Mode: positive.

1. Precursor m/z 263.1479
97.1036 <89>;
99.0414 <36>;
109.0996 <36>;
125.0996 <97>;
171.0890 <48>;
189.1117 <497> (C9H17O4+ (loss of C3H6O2));
227.1258 <949> (C12H19O4+ (loss of 2 H2O));
227.1617 <123>;
228.0942 <47>;
228.1277 <147>;
245.0876 <95>;
245.1373 <999> (C12H21O5+ (loss of H2O));
246.1367 <106>;
247.1244 <43>
Interpretation: Likely formula C12H22O6 ([M+H]+, ion C12H23O6+). Likely class: Hydroxy acids and derivatives. A better scan would help confirm this. Elutes at 180 s.

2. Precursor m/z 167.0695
104.9722 <36>;
105.0342 <999> (C7H5O+ (loss of C2H6O2));
106.0383 <113>;
111.1138 <48>;
138.9792 <35>;
143.9523 <37>;
143.9743 <51>;
143.9944 <87>;
149.0659 <118>;
149.0917 <44>;
162.0105 <79>;
167.0715 <282> (C9H11O3+ precursor)
Interpretation: Tentatively 2-Hydroxyethyl benzoate, O=C(OCCO)c1ccccc1 (C9H10O3, [M+H]+). A better scan would help confirm this. Elutes at 180 s.
Possible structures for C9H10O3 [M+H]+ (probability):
  61% 2-Hydroxyethyl benzoate, O=C(OCCO)c1ccccc1
  3% 2-phenyl-1,3-dioxolan-2-ol, OC1(c2ccccc2)OCCO1
  36% something else

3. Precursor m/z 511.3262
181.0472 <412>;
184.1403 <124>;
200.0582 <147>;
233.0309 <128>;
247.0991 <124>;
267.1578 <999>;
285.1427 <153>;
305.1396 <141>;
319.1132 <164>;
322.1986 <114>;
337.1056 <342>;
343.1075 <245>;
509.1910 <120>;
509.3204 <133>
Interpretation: The ion is C26H48NaO8+. A better scan would help confirm this. Elutes at 180 s.

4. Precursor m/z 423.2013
161.0614 <44> (C10H9O2+);
163.0761 <132> (C10H11O2+);
167.0695 <999> (C9H11O3+);
168.0728 <91>;
175.0765 <42> (C11H11O2+);
193.0842 <150> (C11H13O3+);
233.1102 <67>;
237.1107 <83> (C13H17O4+);
355.1550 <279> (C21H23O5+ (loss of CH8O3));
356.1592 <43>;
387.1822 <193> (C22H27O6+ (loss of 2 H2O));
388.1796 <85>;
405.1901 <207> (C22H29O7+ (loss of H2O));
406.1932 <55>
Interpretation: Tentatively 5,5'-Dimethoxysecoisolariciresinol, COc1cc(CC(CO)C(CO)Cc2cc(OC)c(O)c(OC)c2)cc(OC)c1O (C22H30O8, [M+H]+). Elutes at 181 s.
Possible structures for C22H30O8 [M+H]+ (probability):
  56% 5,5'-Dimethoxysecoisolariciresinol, COc1cc(CC(CO)C(CO)Cc2cc(OC)c(O)c(OC)c2)cc(OC)c1O
  44% something else

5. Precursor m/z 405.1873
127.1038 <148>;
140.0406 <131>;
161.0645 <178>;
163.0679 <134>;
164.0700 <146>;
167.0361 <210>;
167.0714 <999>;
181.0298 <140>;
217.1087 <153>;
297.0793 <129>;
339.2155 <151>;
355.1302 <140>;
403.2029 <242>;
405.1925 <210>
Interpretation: Tentative composition C22H29O7+. A better scan would help confirm this. Elutes at 181 s.

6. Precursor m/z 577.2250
233.0837 <119>;
261.1075 <390> (C13H18NaO4+);
262.1204 <94>;
263.1283 <73>;
265.1399 <91> (C13H22NaO4+);
267.1581 <148>;
337.0278 <99>;
337.1036 <999> (C18H18NaO5+);
338.1037 <218>;
339.1141 <82>;
365.1377 <840> (C20H22NaO5+);
366.1372 <239>;
575.2160 <71>;
577.2234 <739>
Interpretation: Likely formula C27H38O12 ([M+Na]+, ion C27H38NaO12+). This ion alone may not settle the call. Elutes at 182 s.

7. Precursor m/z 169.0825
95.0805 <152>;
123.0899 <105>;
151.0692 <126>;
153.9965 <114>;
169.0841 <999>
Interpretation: Tentative composition C7H14NaO3+. A better scan would help confirm this. Elutes at 182 s.

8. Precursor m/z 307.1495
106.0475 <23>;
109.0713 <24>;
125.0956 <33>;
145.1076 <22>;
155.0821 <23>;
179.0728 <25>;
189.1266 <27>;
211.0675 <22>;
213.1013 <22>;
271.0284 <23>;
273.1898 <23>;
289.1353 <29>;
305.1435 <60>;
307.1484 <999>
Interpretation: Tentative composition C15H24NaO5+. This ion alone may not settle the call. Elutes at 183 s.

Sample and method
Organism: Homo sapiens
Mass spectrometer: maXis
Preparation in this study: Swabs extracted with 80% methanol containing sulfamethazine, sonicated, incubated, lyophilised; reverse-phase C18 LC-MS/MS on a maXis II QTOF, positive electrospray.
Material: skin swab
Clinical group: deceased
Extract: 80% methanol
Treatment: decomposition of donor body outdoors
Method: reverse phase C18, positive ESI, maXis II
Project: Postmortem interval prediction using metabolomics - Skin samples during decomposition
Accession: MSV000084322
